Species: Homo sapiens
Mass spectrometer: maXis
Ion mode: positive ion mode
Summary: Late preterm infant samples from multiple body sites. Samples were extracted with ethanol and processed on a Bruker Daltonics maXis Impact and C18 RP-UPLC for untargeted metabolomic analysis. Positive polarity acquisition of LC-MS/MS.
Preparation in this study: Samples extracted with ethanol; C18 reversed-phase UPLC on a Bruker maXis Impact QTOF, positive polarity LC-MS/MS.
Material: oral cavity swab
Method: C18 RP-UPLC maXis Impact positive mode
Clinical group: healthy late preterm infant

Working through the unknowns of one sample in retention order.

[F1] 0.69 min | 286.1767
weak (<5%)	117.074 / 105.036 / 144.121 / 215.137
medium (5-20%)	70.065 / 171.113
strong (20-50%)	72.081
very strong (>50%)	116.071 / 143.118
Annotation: [M+H]+ of C13H23N3O4; a weak lead is Ala-Val-Pro, CC(N)C(=O)NC(C(=O)N1CCCC1C(=O)O)C(C)C or something close to it. Likely class: Carboxylic acids and derivatives.
Possible structures for C13H23N3O4 [M+H]+ (probability): Ala-Val-Pro, CC(N)C(=O)NC(C(=O)N1CCCC1C(=O)O)C(C)C: 0.52 | Val-Ala-Pro, CC(NC(=O)C(N)C(C)C)C(=O)N1CCCC1C(=O)O: 0.04 | CC(C)CC(N)C(=O)NCC(=O)N1CCCC1C(=O)O: 0.04 | not listed: 0.40
Assigned peaks: 215.137: C10H19N2O3+ | 171.113: C8H15N2O2+ | 143.118: C7H15N2O+ | 116.071: C5H10NO2+ | 72.081: C4H10N+ | 70.065: C4H8N+

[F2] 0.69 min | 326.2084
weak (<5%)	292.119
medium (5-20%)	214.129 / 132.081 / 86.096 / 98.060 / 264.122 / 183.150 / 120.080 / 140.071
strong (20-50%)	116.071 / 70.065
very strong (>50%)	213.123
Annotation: [M+H]+ of C16H27N3O4; a weak lead is Ile-Pro-Pro, CCC(C)C(N)C(=O)N1CCCC1C(=O)N1CCCC1C(=O)O or something close to it. Likely class: Polypeptides.
Possible structures for C16H27N3O4 [M+H]+ (probability): Ile-Pro-Pro, CCC(C)C(N)C(=O)N1CCCC1C(=O)N1CCCC1C(=O)O: 0.34 | Leu-Pro-Pro, CC(C)CC(N)C(=O)N1CCCC1C(=O)N1CCCC1C(=O)O: 0.30 | not listed: 0.36
Assigned peaks: 213.123: C10H17N2O3+ | 183.150: C10H19N2O+ | 140.071: C7H10NO2+ | 132.081: C9H10N+ | 120.080: C8H10N+ | 116.071: C5H10NO2+ | 98.060: C5H8NO+ | 86.096: C5H12N+ | 70.065: C4H8N+

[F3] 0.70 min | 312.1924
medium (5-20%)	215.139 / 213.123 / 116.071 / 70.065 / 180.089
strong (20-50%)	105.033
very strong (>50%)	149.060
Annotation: Likely Val-pro-pro, CC(C)C(N)C(=O)N1CCCC1C(=O)N1CCCC1C(=O)O or a close isomer (C15H25N3O4, [M+H]+). Likely class: Polypeptides.
Possible structures for C15H25N3O4 [M+H]+ (probability): Val-pro-pro, CC(C)C(N)C(=O)N1CCCC1C(=O)N1CCCC1C(=O)O: 0.78 | not listed: 0.22
Assigned peaks: 215.139: C10H19N2O3+ | 213.123: C10H17N2O3+ | 149.060: C9H9O2+ | 116.071: C5H10NO2+ | 105.033: C7H5O+ | 70.065: C4H8N+

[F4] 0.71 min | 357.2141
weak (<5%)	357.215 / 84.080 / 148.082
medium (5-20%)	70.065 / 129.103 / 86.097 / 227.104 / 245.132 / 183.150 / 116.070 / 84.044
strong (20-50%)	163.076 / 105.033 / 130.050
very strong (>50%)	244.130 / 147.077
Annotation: [M+H]+ of C16H28N4O5; a weak lead is Ile-Pro-Gln, CCC(C)C(N)C(=O)N1CCCC1C(=O)NC(CCC(N)=O)C(=O)O or something close to it.
Possible structures for C16H28N4O5 [M+H]+ (probability): Ile-Pro-Gln, CCC(C)C(N)C(=O)N1CCCC1C(=O)NC(CCC(N)=O)C(=O)O: 0.38 | Leu-Pro-Gln, CC(C)CC(N)C(=O)N1CCCC1C(=O)NC(CCC(N)=O)C(=O)O: 0.20 | not listed: 0.42
Assigned peaks: 357.215: C16H29N4O5+ precursor | 244.130: C10H18N3O4+ | 183.150: C10H19N2O+ | 163.076: C10H11O2+ | 147.077: C5H11N2O3+ | 130.050: C5H8NO3+ | 129.103: C6H13N2O+ | 116.070: C5H10NO2+ | 105.033: C7H5O+ | 86.097: C5H12N+ | 84.080: C5H10N+ | 84.044: C4H6NO+ | 70.065: C4H8N+

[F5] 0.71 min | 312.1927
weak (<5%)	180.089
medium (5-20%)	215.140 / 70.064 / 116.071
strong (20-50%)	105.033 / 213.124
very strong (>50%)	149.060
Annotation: Likely Val-pro-pro, CC(C)C(N)C(=O)N1CCCC1C(=O)N1CCCC1C(=O)O or a close isomer (C15H25N3O4, [M+H]+). Likely class: Polypeptides.
Possible structures for C15H25N3O4 [M+H]+ (probability): Val-pro-pro, CC(C)C(N)C(=O)N1CCCC1C(=O)N1CCCC1C(=O)O: 0.78 | not listed: 0.22
Assigned peaks: 215.140: C10H19N2O3+ | 213.124: C10H17N2O3+ | 149.060: C9H9O2+ | 116.071: C5H10NO2+ | 105.033: C7H5O+ | 70.064: C4H8N+

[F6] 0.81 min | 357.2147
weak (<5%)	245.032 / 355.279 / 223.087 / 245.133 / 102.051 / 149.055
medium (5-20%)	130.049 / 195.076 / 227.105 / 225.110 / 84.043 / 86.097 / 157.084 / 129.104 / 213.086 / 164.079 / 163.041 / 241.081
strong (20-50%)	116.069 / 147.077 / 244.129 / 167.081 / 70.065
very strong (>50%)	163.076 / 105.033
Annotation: [M+H]+ of C16H28N4O5; a weak lead is Ile-Pro-Gln, CCC(C)C(N)C(=O)N1CCCC1C(=O)NC(CCC(N)=O)C(=O)O or something close to it. A better scan would help confirm this.
Possible structures for C16H28N4O5 [M+H]+ (probability): Ile-Pro-Gln, CCC(C)C(N)C(=O)N1CCCC1C(=O)NC(CCC(N)=O)C(=O)O: 0.35 | Leu-Pro-Gln, CC(C)CC(N)C(=O)N1CCCC1C(=O)NC(CCC(N)=O)C(=O)O: 0.18 | not listed: 0.47
Assigned peaks: 244.129: C10H18N3O4+ | 241.081: C10H13N2O5+ | 213.086: C9H13N2O4+ | 195.076: C9H11N2O3+ | 167.081: C8H11N2O2+ | 163.076: C10H11O2+ | 149.055: C4H9N2O4+ | 147.077: C5H11N2O3+ | 130.049: C5H8NO3+ | 105.033: C7H5O+ | 86.097: C5H12N+ | 70.065: C4H8N+

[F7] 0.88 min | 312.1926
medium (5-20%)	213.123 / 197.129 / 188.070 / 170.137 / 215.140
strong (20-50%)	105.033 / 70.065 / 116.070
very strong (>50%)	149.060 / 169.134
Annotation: Likely Val-pro-pro, CC(C)C(N)C(=O)N1CCCC1C(=O)N1CCCC1C(=O)O or a close isomer (C15H25N3O4, [M+H]+). Likely class: Polypeptides.
Possible structures for C15H25N3O4 [M+H]+ (probability): Val-pro-pro, CC(C)C(N)C(=O)N1CCCC1C(=O)N1CCCC1C(=O)O: 0.77 | not listed: 0.23
Assigned peaks: 215.140: C10H19N2O3+ | 213.123: C10H17N2O3+ | 197.129: C10H17N2O2+ | 169.134: C9H17N2O+ | 149.060: C9H9O2+ | 116.070: C5H10NO2+ | 105.033: C7H5O+ | 70.065: C4H8N+

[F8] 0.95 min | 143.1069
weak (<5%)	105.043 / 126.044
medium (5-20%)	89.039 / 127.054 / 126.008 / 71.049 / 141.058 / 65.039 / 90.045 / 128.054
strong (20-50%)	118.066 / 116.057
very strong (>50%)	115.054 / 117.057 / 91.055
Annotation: Best ion formula, uncertain: C8H15O2+. Much of the strong signal is not assigned to this ion.

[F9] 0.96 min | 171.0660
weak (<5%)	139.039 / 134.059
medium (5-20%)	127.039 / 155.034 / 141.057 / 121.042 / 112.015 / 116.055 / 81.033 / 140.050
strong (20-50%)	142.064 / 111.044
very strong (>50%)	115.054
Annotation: Losses from the precursor: C2H4O2 to 111.044. By mass alone: 115.054 C9H7+.

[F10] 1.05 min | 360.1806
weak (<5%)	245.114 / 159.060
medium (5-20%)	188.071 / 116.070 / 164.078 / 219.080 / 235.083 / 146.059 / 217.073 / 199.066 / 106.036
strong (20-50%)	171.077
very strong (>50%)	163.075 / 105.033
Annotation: Best ion formula, uncertain: C20H26NO5+.
Possible structures for C20H22O5 [M+NH4]+ (probability): Di(propylene glycol) dibenzoate, CC(COCC(C)OC(=O)c1ccccc1)OC(=O)c1ccccc1: 0.13 | 3-(2-benzoyloxypropoxy)propyl benzoate, CC(COCCCOC(=O)c1ccccc1)OC(=O)c1ccccc1: 0.04 | not listed: 0.83
Assigned peaks: 188.071: C11H10NO2+ | 163.075: C10H11O2+ | 146.059: C9H8NO+ | 116.070: C5H10NO2+ | 105.033: C7H5O+

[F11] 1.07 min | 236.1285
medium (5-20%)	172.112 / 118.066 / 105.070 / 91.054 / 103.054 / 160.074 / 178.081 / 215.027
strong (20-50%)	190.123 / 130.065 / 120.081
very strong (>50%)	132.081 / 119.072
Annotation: Tentatively 2-(3-oxobutylamino)-3-phenylpropanoic acid, CC(=O)CCNC(Cc1ccccc1)C(=O)O (C13H17NO3, [M+H]+). Likely class: Carboxylic acids and derivatives.
Possible structures for C13H17NO3 [M+H]+ (probability): 2-(3-oxobutylamino)-3-phenylpropanoic acid, CC(=O)CCNC(Cc1ccccc1)C(=O)O: 0.60 | not listed: 0.40
Assigned peaks: 190.123: C12H16NO+ | 172.112: C12H14N+ | 160.074: C10H10NO+ | 132.081: C9H10N+ | 130.065: C9H8N+ | 120.081: C8H10N+ | 118.066: C8H8N+ | 105.070: C8H9+ | 103.054: C8H7+ | 91.054: C7H7+

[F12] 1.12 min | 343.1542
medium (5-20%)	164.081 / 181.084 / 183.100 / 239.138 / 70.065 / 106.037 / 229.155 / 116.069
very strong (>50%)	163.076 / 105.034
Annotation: Tentatively Di(propylene glycol) dibenzoate, CC(COCC(C)OC(=O)c1ccccc1)OC(=O)c1ccccc1 (C20H22O5, [M+H]+). Likely class: Benzene and substituted derivatives.
Possible structures for C20H22O5 [M+H]+ (probability): Di(propylene glycol) dibenzoate, CC(COCC(C)OC(=O)c1ccccc1)OC(=O)c1ccccc1: 0.59 | 2-(2-benzoyloxypropoxy)propyl benzoate, CC(COC(=O)c1ccccc1)OCC(C)OC(=O)c1ccccc1: 0.11 | 3-(3-benzoyloxypropoxy)propyl benzoate, O=C(OCCCOCCCOC(=O)c1ccccc1)c1ccccc1: 0.10 | 2-(1-benzoyloxypropan-2-yloxy)propyl benzoate, CC(COC(=O)c1ccccc1)OC(C)COC(=O)c1ccccc1: 0.09 | not listed: 0.11
Assigned peaks: 183.100: C10H15O3+ | 181.084: C10H13O3+ | 163.076: C10H11O2+ | 105.034: C7H5O+

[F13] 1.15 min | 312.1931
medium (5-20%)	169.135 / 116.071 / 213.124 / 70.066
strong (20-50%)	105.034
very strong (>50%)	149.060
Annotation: Likely Val-pro-pro, CC(C)C(N)C(=O)N1CCCC1C(=O)N1CCCC1C(=O)O or a close isomer (C15H25N3O4, [M+H]+). Likely class: Polypeptides.
Possible structures for C15H25N3O4 [M+H]+ (probability): Val-pro-pro, CC(C)C(N)C(=O)N1CCCC1C(=O)N1CCCC1C(=O)O: 0.79 | not listed: 0.21
Assigned peaks: 213.124: C10H17N2O3+ | 169.135: C9H17N2O+ | 149.060: C9H9O2+ | 116.071: C5H10NO2+ | 105.034: C7H5O+ | 70.066: C4H8N+

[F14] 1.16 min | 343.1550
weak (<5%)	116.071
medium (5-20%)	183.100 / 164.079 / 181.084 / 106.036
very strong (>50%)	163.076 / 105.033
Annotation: Tentatively Di(propylene glycol) dibenzoate, CC(COCC(C)OC(=O)c1ccccc1)OC(=O)c1ccccc1 (C20H22O5, [M+H]+). Likely class: Benzene and substituted derivatives.
Possible structures for C20H22O5 [M+H]+ (probability): Di(propylene glycol) dibenzoate, CC(COCC(C)OC(=O)c1ccccc1)OC(=O)c1ccccc1: 0.60 | 2-(2-benzoyloxypropoxy)propyl benzoate, CC(COC(=O)c1ccccc1)OCC(C)OC(=O)c1ccccc1: 0.11 | 3-(3-benzoyloxypropoxy)propyl benzoate, O=C(OCCCOCCCOC(=O)c1ccccc1)c1ccccc1: 0.10 | 2-(1-benzoyloxypropan-2-yloxy)propyl benzoate, CC(COC(=O)c1ccccc1)OC(C)COC(=O)c1ccccc1: 0.09 | not listed: 0.10
Assigned peaks: 183.100: C10H15O3+ | 181.084: C10H13O3+ | 163.076: C10H11O2+ | 105.033: C7H5O+

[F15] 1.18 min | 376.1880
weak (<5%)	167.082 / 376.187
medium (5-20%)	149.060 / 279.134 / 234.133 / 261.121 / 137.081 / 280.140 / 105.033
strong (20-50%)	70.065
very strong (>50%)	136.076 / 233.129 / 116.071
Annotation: [M+H]+ of C19H25N3O5; a weak lead is Pro-Tyr-Pro, O=C(NC(Cc1ccc(O)cc1)C(=O)N1CCCC1C(=O)O)C1CCCN1 or something close to it.
Possible structures for C19H25N3O5 [M+H]+ (probability): Pro-Tyr-Pro, O=C(NC(Cc1ccc(O)cc1)C(=O)N1CCCC1C(=O)O)C1CCCN1: 0.62 | Tyr-Pro-Pro, NC(Cc1ccc(O)cc1)C(=O)N1CCCC1C(=O)N1CCCC1C(=O)O: 0.08 | not listed: 0.30
Assigned peaks: 376.187: C19H26N3O5+ precursor | 279.134: C14H19N2O4+ | 261.121: C14H17N2O3+ | 233.129: C13H17N2O2+ | 167.082: C8H11N2O2+ | 149.060: C9H9O2+ | 136.076: C8H10NO+ | 116.071: C5H10NO2+ | 105.033: C7H5O+ | 70.065: C4H8N+
